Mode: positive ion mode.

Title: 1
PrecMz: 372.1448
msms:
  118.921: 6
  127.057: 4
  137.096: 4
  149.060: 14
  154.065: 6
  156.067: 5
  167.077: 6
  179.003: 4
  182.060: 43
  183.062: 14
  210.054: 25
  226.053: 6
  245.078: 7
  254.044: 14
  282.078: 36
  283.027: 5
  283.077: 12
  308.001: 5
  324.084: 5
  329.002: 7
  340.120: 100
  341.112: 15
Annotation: Best ion formula, uncertain: C20H22NO6+. It comes off at 243 s.
Fragment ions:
  137.096 C9H13O+
  149.060 C9H9O2+
  154.065 C11H8N+
  182.060 C12H8NO+
  210.054 C13H8NO2+
  254.044 C14H8NO4+
  282.078 C16H12NO4+
  283.077 C20H11O2+
  340.120 C19H18NO5+

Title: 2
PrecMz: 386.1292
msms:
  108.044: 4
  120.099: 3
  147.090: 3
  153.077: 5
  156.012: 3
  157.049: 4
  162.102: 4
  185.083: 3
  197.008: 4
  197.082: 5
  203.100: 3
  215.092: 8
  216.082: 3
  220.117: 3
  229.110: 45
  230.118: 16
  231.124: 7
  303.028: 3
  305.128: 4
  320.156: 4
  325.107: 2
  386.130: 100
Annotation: Ion C18H20N5O3S+, likely [M+H]+ of C18H19N5O3S; structure open. It comes off at 245 s.
Fragment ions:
  108.044 C6H6NO+
  153.077 C6H9N4O+
  156.012 C6H6NO2S+
  162.102 C9H12N3+
  185.083 C10H9N4+
  197.082 C11H9N4+
  215.092 C11H11N4O+
  216.082 C16H10N+
  230.118 C14H16NO2+
  386.130 precursor

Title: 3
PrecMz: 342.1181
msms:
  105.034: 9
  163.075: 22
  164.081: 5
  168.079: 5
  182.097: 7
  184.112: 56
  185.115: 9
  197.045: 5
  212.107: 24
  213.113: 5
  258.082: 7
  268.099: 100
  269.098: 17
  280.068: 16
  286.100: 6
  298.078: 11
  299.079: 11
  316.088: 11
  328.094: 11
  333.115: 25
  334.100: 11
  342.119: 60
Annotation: Best ion formula, uncertain: C15H20NO8+. The call may need more than this one scan. Much of the strong signal is not assigned to this ion. It comes off at 259 s.

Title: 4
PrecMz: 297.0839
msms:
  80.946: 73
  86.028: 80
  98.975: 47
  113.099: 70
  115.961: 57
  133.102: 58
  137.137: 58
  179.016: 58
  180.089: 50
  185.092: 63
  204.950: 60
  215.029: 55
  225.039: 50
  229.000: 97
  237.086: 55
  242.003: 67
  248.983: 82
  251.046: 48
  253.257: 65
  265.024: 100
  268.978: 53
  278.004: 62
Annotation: By mass alone: 133.102 C10H13+. It comes off at 287 s.

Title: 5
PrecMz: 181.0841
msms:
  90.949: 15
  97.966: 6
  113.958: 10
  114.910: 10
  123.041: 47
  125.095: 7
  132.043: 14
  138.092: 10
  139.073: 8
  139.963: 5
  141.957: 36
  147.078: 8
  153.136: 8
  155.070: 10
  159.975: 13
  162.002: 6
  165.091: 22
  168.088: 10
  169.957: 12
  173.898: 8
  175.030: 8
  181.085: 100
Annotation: Neutral losses: C2H2O to 139.073. It comes off at 292 s.

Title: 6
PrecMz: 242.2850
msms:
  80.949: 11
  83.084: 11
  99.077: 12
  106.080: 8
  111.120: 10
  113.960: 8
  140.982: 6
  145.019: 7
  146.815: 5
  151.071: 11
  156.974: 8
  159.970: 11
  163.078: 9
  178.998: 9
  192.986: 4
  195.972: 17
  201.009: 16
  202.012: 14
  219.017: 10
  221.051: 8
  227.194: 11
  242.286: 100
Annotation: Best ion formula, uncertain: C16H36N+. It comes off at 308 s.

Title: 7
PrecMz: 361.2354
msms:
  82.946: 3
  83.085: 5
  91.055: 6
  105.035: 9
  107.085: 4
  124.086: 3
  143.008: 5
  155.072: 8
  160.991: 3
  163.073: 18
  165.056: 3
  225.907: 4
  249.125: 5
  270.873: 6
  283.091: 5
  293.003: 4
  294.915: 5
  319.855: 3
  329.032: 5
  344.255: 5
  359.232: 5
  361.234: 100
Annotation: Best ion formula, uncertain: C20H34NaO4+. It comes off at 322 s.

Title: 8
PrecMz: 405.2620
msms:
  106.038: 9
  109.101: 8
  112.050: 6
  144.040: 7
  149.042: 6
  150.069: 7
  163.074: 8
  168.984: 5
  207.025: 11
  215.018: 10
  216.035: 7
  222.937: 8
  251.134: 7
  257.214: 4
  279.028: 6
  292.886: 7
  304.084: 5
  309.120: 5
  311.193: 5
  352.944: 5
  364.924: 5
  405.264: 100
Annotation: By mass alone: 112.050 C4H6N3O+, 109.101 C8H13+. It comes off at 325 s.

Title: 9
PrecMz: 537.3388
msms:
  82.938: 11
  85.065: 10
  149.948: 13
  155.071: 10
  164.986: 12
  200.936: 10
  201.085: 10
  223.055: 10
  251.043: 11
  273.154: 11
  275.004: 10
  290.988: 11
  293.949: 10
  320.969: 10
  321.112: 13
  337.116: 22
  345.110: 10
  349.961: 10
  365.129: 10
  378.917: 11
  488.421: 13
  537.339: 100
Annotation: Best ion formula, uncertain: C28H50NaO8+. Another ion of the same compound would help confirm this. Much of the strong signal is not assigned to this ion. It comes off at 325 s.

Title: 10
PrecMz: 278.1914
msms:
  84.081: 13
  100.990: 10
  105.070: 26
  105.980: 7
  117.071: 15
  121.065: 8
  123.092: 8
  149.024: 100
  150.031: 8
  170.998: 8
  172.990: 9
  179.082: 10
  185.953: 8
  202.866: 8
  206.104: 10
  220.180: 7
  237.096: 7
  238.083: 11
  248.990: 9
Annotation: By mass alone: 117.071 C9H9+, 105.070 C8H9+, 84.081 C5H10N+. It comes off at 335 s.

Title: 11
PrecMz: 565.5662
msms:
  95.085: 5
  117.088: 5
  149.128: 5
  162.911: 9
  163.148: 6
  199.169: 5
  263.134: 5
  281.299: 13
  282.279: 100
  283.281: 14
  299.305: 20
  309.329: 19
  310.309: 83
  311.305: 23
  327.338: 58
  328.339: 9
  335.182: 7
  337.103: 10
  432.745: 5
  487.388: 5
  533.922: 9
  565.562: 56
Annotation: By mass alone: 163.148 C12H19+, 149.128 C6H17N2O2+. Tentative formulas, best first: C36H73N2O2+ 0.42. It comes off at 496 s.

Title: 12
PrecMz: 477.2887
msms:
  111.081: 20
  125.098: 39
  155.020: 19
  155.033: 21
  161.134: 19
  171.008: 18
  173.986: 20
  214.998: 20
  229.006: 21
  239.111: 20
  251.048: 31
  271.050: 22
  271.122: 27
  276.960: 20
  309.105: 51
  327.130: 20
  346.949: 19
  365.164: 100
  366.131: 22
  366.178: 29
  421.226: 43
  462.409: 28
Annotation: Neutral losses: C4H8 to 421.226. By mass alone: 111.081 C7H11O+. It comes off at 524 s.

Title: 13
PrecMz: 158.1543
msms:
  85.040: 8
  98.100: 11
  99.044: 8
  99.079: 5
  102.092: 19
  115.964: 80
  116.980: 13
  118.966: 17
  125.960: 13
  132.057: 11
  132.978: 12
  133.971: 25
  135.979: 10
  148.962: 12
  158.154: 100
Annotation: Neutral losses: C4H8 to 102.092. By mass alone: 102.092 C5H12NO+. It comes off at 536 s.

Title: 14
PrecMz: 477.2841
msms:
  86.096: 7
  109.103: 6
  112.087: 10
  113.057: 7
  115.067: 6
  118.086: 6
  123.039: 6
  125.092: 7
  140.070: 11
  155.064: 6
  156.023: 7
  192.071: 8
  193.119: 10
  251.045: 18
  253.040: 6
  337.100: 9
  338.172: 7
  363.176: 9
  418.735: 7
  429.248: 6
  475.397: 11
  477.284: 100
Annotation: By mass alone: 118.086 C5H12NO2+, 86.096 C5H12N+. It comes off at 555 s.

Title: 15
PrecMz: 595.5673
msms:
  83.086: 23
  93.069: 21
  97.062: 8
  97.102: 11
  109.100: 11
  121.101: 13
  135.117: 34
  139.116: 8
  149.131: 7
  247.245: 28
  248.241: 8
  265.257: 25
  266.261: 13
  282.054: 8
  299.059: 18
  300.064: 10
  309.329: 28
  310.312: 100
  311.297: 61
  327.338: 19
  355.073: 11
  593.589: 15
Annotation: Best ion formula, uncertain: C38H75O4+. Much of the strong signal is not assigned to this ion. It comes off at 558 s.

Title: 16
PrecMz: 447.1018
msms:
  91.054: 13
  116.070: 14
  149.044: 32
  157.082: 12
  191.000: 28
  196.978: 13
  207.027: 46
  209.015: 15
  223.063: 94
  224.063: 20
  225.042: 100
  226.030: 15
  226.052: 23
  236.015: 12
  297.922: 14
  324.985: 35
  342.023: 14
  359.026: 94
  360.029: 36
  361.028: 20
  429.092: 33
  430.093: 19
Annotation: Reads as siloxane background ion. It comes off at 559 s.

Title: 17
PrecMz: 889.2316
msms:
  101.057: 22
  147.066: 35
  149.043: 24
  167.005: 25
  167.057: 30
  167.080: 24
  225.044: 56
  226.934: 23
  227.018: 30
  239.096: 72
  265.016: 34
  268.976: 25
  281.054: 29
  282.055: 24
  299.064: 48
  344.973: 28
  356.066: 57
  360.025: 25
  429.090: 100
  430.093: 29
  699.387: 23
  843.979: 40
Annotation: Unknown. It comes off at 577 s.

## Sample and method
Mass spectrometer: maXis
Sample: run type: pooled QC
Title: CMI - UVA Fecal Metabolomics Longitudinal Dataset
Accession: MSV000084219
